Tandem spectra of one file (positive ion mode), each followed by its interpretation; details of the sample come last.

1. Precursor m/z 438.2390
**BIG PEAKS** 147.0445 [C9H7O2+] 204.1024 [C12H14NO2+] 292.2024 [C16H26N3O2+]
**MID-SIZE PEAKS** 70.0655 [C4H8N+] 72.0812 [C4H10N+] 84.0809 [C5H10N+] 116.0711 [C5H10NO2+] 201.0552 [C12H9O3+] 275.1758 [C16H23N2O2+] 438.2393 [precursor]
Result: [M+H]+ of C25H31N3O4; best candidate, uncertain: Dicoumaroyl Spermidine, O=C(C=Cc1ccc(O)cc1)NCCCCNCCCNC(=O)C=Cc1ccc(O)cc1. (p = 0.50). Eluted at 2.9 min.
Ranked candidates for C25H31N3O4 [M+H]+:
0.50 Dicoumaroyl Spermidine, O=C(C=Cc1ccc(O)cc1)NCCCCNCCCNC(=O)C=Cc1ccc(O)cc1
0.09 O=C1CC(c2ccc(O)cc2)NCCCN(C(=O)C=Cc2ccc(O)cc2)CCCCN1
0.03 O=C1CC(c2ccc(O)cc2)NCCCCN(C(=O)C=Cc2ccc(O)cc2)CCCN1 (in silico)
0.38 something else

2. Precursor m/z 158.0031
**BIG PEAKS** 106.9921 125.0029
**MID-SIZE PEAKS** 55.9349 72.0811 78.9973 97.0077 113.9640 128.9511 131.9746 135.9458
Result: Unassigned. Eluted at 3.0 min.

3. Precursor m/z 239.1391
**BIG PEAKS** 134.0968 [C9H12N+]
**MID-SIZE PEAKS** 89.0598 133.0863 197.1294 [C10H17N2O2+ (C2H2O lost)] 239.1393 [precursor]
**SMALL PEAKS** 73.0287 [C3H5O2+] 84.0810 [C5H10N+] 123.0808 [C8H11O+] 135.1003 195.1233
Result: Best ion formula, uncertain: C12H19N2O3+. (p = 0.72). Eluted at 2.9 min.
Ranked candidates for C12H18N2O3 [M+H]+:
0.17 CC(=O)NC(CCCCn1cccc1)C(=O)O (in silico)
0.83 something else

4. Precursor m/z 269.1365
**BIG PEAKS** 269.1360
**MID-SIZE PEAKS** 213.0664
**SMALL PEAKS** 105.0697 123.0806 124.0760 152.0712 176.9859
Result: Best ion formula, uncertain: C12H22NaO5+. A better scan would help confirm this. Eluted at 2.9 min.

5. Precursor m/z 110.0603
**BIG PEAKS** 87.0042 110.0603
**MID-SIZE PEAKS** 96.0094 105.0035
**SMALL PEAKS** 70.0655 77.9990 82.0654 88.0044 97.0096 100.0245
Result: Best ion formula, uncertain: C6H8NO+. The call may need more than this one scan. Much of the strong signal is not assigned to this ion. Eluted at 3.1 min.

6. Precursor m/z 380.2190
**BIG PEAKS** 86.0966 [C5H12N+] 120.0810 [C8H10N+] 233.1648 [C14H21N2O+]
**MID-SIZE PEAKS** 84.0810 [C5H10N+] 215.1391 [C10H19N2O3+] 261.1599 [C15H21N2O2+]
**SMALL PEAKS** 89.0596 233.1525 234.1679 362.2076 [C19H28N3O4+ (H2O lost)]
Result: [M+H]+ of C19H29N3O5; a weak lead is Leu-Phe-Thr, CC(C)CC(N)C(=O)NC(Cc1ccccc1)C(=O)NC(C(=O)O)C(C)O or something close to it. (p = 0.52). Eluted at 2.9 min.
Ranked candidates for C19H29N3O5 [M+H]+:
0.22 Ile-Phe-Thr, CCC(C)C(N)C(=O)NC(Cc1ccccc1)C(=O)NC(C(=O)O)C(C)O
0.19 Leu-Phe-Thr, CC(C)CC(N)C(=O)NC(Cc1ccccc1)C(=O)NC(C(=O)O)C(C)O
0.59 something else

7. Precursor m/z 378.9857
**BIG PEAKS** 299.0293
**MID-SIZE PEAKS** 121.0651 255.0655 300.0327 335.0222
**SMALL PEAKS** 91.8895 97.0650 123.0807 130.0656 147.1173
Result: Precursor loses SO3 to 299.0293. Fragments with one fitting formula: 147.1173 C11H15+, 130.0656 C9H8N+, 123.0807 C8H11O+, 121.0651 C8H9O+, 97.0650 C6H9O+. Eluted at 3.0 min.

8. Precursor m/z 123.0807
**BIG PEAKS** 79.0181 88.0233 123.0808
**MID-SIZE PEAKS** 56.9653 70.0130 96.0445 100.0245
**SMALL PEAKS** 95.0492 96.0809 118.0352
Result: Composition C8H11O+; not identified further. Possibly formed in the source. Eluted at 3.1 min.

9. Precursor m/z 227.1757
**BIG PEAKS** 90.9768 100.1122 [C6H14N+]
**MID-SIZE PEAKS** 109.1014 [C8H13+] 123.0808 [C8H11O+] 209.1659 [C12H21N2O+ (H2O lost)] 227.1755 [precursor]
**SMALL PEAKS** 107.0858 [C8H11+] 109.0651 [C7H9O+] 169.0863 210.1690
Result: Best ion formula, uncertain: C12H23N2O2+. (p = 0.86). Eluted at 3.1 min.
Ranked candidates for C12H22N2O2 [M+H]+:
0.14 1,8-diazacyclotetradecane-2,7-dione, O=C1CCCCC(=O)NCCCCCCN1
0.04 3-(2-methylbutyl)-6-propan-2-ylpiperazine-2,5-dione, CCC(C)CC1NC(=O)C(C(C)C)NC1=O
0.04 3-pentyl-6-propan-2-ylpiperazine-2,5-dione, CCCCCC1NC(=O)C(C(C)C)NC1=O
0.78 something else

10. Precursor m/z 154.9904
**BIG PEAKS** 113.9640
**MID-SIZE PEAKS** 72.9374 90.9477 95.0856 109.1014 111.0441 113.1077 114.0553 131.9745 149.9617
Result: Likely iron adduct ion: FeC4H7N2O+. (p = 0.97). Eluted at 3.0 min.

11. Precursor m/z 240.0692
**BIG PEAKS** 134.0968 [C9H12N+] 164.0708 [C9H10NO2+ (C2H4OS lost)]
**MID-SIZE PEAKS** 73.0288 [C3H5O2+] 89.0598 120.0809 [C8H10N+] 131.0166 [C5H7O2S+] 135.1001 197.1287 212.0742 [C10H14NO2S+ (CO lost)] 240.0692 [precursor]
Result: Best ion formula, uncertain: C11H14NO3S+. (p = 0.79). Eluted at 2.9 min.
Ranked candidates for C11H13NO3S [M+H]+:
0.06 CSCCC1C(=O)OCc2ccc(C=O)n21
0.06 2-(N-formylanilino)-3-methylsulfanylpropanoic acid, CSCC(C(=O)O)N(C=O)c1ccccc1
0.88 something else

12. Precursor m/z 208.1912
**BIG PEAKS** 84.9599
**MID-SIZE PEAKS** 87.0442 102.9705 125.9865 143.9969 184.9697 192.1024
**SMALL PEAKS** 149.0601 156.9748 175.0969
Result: Best ion formula, uncertain: C10H26NO3+. A better scan would help confirm this. Much of the strong signal is not assigned to this ion. Eluted at 2.8 min.

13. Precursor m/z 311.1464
**BIG PEAKS** 311.1466 [precursor]
**SMALL PEAKS** 52.9532 67.0190 [C4H3O+] 71.0002 95.0491 [C6H7O+] 97.1014 [C7H13+] 103.8999 217.0580 249.1471 [C13H22NaO3+ (CH2O3 lost)]
Result: Best ion formula, uncertain: C14H24NaO6+. (p = 0.68). Eluted at 3.0 min.
Ranked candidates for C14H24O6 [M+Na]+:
0.12 CC(=O)OC1CC(OC(C)(C)C)OC(C)C1OC(C)=O
0.88 something else

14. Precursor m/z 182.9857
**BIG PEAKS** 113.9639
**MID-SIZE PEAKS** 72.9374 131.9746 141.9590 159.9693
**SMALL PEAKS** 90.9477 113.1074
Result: Likely inorganic or metal-containing ion. (p = 0.80). Eluted at 3.1 min.

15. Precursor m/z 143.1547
**BIG PEAKS** 100.1122 [C6H14N+ (C2H5N lost)] 114.1154
**MID-SIZE PEAKS** 72.0811 [C4H10N+ (C4H9N lost)] 79.0181 84.9599 88.0233 120.0239 143.1547 [precursor]
**SMALL PEAKS** 85.0762 [C4H9N2+ (C4H10 lost)] 102.9704
Result: C8H19N2+; most likely C8H18N2 as [M+H]+. No structure assigned. (p = 0.74). Eluted at 3.1 min.

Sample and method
Organism: Mus musculus
Instrument: Q Exactive
Material: feces
Treatment: mono-colonized with Bacteroides cellulosilyticus
Project: Mono-Colonized GF Reporter Mice
